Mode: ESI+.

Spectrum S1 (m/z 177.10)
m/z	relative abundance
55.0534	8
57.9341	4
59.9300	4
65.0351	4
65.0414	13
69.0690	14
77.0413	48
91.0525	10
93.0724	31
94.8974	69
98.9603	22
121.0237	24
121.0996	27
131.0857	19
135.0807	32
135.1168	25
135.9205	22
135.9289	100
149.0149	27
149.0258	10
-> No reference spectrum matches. Formula: undetermined. Eluted at 869 s.

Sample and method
Mass spectrometer: ABI Sciex 5600 TripleTOF
Run type: standard
Sample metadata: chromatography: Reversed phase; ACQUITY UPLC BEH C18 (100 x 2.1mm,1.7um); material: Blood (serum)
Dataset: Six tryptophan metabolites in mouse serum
